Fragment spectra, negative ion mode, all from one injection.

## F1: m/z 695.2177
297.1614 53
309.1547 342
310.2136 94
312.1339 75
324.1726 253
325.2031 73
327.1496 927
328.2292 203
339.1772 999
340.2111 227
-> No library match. Candidate ion formulas, none certain: C26H40N4O16P- (98% of fragment height). Observed at 39.2 min. Collision energy 35.

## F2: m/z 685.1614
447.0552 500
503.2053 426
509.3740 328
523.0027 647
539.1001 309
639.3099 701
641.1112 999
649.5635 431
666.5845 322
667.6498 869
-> Ion formula probably C29H33O19-. A better scan would help confirm this. Some main peaks are unassigned, so the spectrum may be mixed. Observed at 36.5 min. Collision energy 35.

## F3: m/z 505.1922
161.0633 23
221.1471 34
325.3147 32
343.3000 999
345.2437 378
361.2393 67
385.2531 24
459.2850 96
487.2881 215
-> Ion formula probably C22H33O13-. A better scan would help confirm this. Some main peaks are unassigned, so the spectrum may be mixed. Observed at 37.9 min. Collision energy 35.

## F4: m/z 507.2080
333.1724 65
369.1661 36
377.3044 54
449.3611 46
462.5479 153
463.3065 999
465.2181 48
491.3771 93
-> Ion formula probably C22H35O13-. A better scan would help confirm this. Some main peaks are unassigned, so the spectrum may be mixed. Observed at 39.4 min. Collision energy 35.

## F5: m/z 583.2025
195.0228 107
327.2508 44
375.0727 999 C18H15O9-
458.9560 24
536.8870 883
-> Ion formula probably C27H35O14-. A better scan would help confirm this. Observed at 38.0 min. Collision energy 35.

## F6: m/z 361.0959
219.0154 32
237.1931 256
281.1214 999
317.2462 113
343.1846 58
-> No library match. Candidate ion formulas, none certain: C15H21O8S- (48% of fragment height). The first would be C15H22O8S as [M-H]-. Observed at 37.8 min. Collision energy 35.

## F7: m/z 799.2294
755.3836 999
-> Ion formula probably C35H43O21-. Some main peaks are unassigned, so the spectrum may be mixed. Observed at 37.9 min. Collision energy 35.

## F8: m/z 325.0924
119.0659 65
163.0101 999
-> Ion formula probably C15H17O8-. A better scan would help confirm this. Some main peaks are unassigned, so the spectrum may be mixed. Observed at 35.8 min. Collision energy 35.

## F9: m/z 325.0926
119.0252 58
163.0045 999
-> Ion formula probably C15H17O8-. Observed at 35.8 min. Collision energy 35.

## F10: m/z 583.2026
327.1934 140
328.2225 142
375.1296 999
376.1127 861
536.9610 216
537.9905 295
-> Ion formula probably C27H35O14-. A better scan would help confirm this. Observed at 37.5 min. Collision energy 35.

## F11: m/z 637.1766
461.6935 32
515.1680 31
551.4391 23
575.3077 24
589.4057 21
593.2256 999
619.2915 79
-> Ion formula probably C29H33O16-. Some main peaks are unassigned, so the spectrum may be mixed. Observed at 41.0 min. Collision energy 35.

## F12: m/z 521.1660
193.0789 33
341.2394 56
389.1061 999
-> Ion formula probably C25H29O12-. A better scan would help confirm this. Observed at 40.0 min. Collision energy 35.

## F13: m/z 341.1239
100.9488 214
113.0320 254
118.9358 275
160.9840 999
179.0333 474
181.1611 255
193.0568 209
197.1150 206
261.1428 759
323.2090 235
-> Ion formula probably C16H21O8-. A better scan would help confirm this. Some main peaks are unassigned, so the spectrum may be mixed. Observed at 41.0 min. Collision energy 35.

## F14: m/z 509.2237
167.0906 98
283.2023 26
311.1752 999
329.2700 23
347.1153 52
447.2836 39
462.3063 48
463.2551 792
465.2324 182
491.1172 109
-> Ion formula probably C22H37O13-. This ion alone may not settle the call. Observed at 40.9 min. Collision energy 35.

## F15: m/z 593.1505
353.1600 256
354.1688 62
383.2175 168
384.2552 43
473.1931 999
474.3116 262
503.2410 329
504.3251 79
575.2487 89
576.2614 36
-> Ion formula probably C27H29O15-. A better scan would help confirm this. Some main peaks are unassigned, so the spectrum may be mixed. Observed at 36.8 min. Collision energy 35.

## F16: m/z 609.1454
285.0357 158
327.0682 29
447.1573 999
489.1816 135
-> Composition C27H29O16-; not identified further. A better scan would help confirm this. Some main peaks are unassigned, so the spectrum may be mixed. Observed at 36.1 min. Collision energy 35.

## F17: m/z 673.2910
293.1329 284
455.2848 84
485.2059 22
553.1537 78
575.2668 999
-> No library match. Candidate ion formulas, none certain: C33H45N4O9S- (87% of fragment height). Observed at 35.6 min. Collision energy 35.

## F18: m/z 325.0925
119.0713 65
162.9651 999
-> Ion formula probably C15H17O8-. A better scan would help confirm this. Some main peaks are unassigned, so the spectrum may be mixed. Observed at 35.9 min. Collision energy 35.

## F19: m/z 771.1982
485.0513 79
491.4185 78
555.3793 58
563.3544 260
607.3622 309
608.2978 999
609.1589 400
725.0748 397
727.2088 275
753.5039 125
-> Ion formula probably C33H39O21-. Some main peaks are unassigned, so the spectrum may be mixed. Observed at 37.8 min. Collision energy 35.

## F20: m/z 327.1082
102.9563 43
147.0659 999 C6H11O4-
165.0777 160 C6H13O5-
283.0865 42
-> Ion formula probably C15H19O8-. Observed at 38.5 min. Collision energy 35.

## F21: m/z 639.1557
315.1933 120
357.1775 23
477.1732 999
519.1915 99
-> Composition C28H31O17-; not identified further. A better scan would help confirm this. Observed at 36.6 min. Collision energy 35.

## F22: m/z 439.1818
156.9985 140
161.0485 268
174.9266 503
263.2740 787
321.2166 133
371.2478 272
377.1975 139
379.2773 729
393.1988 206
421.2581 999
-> Ion formula probably C18H31O12-. Some main peaks are unassigned, so the spectrum may be mixed. Observed at 41.0 min. Collision energy 35.

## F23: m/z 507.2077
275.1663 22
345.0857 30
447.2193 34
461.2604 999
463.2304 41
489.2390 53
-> Ion formula probably C22H35O13-. A better scan would help confirm this. Some main peaks are unassigned, so the spectrum may be mixed. Observed at 36.5 min. Collision energy 35.

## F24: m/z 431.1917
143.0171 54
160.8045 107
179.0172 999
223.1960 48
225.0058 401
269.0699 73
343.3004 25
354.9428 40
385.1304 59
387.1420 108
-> Ion formula probably C20H31O10-. A better scan would help confirm this. Some main peaks are unassigned, so the spectrum may be mixed. Observed at 38.6 min. Collision energy 35.

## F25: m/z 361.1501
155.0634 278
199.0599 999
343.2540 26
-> Ion formula probably C16H25O9-. A better scan would help confirm this. Observed at 40.2 min. Collision energy 35.

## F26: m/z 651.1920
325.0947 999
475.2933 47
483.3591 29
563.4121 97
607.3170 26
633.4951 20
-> Ion formula probably C30H35O16-. A better scan would help confirm this. Observed at 36.0 min. Collision energy 35.

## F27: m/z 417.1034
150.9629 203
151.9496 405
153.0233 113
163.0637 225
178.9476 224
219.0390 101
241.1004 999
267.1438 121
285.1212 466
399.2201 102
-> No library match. Candidate ion formulas, none certain: C13H27N2O7P2S- (87% of fragment height). Observed at 35.3 min. Collision energy 35.

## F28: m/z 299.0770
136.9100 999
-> Ion formula probably C13H15O8-. A better scan would help confirm this. Some main peaks are unassigned, so the spectrum may be mixed. Observed at 34.5 min. Collision energy 35.

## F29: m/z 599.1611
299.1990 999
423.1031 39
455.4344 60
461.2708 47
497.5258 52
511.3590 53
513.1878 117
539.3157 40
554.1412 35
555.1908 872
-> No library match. Candidate ion formulas, none certain: C34H26F3N2O3S- (52% of fragment height). Observed at 34.6 min. Collision energy 35.

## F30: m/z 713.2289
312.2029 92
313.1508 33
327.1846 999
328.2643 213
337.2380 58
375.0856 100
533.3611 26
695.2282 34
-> Ion formula probably C32H41O18-. A better scan would help confirm this. Some main peaks are unassigned, so the spectrum may be mixed. Observed at 35.2 min. Collision energy 35.

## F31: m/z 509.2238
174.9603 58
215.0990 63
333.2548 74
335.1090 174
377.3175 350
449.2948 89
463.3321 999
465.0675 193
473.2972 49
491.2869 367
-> Ion formula probably C22H37O13-. This ion alone may not settle the call. Some main peaks are unassigned, so the spectrum may be mixed. Observed at 40.2 min. Collision energy 35.

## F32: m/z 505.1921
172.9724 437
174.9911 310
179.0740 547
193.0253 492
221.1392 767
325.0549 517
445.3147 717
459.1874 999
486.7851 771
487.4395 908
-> Ion formula probably C22H33O13-. Some main peaks are unassigned, so the spectrum may be mixed. Observed at 39.2 min. Collision energy 35.

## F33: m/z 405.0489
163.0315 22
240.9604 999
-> Ion formula probably C15H17O11S-. A better scan would help confirm this. Observed at 34.7 min. Collision energy 35.

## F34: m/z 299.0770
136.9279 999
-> Ion formula probably C13H15O8-. A better scan would help confirm this. Some main peaks are unassigned, so the spectrum may be mixed. Observed at 34.6 min. Collision energy 35.

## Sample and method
Listed for the study as a whole: Petroselinum crispum, blank sample
MS platform: LTQ-FT (Thermo Fisher Scientific)
Sample: tissue: root; organism: Petroselinum crispum; treatment: cultivation shelf grown, 15N labeled; cultivar: Paramount
Study: LC-MS analysis of parsley
Repository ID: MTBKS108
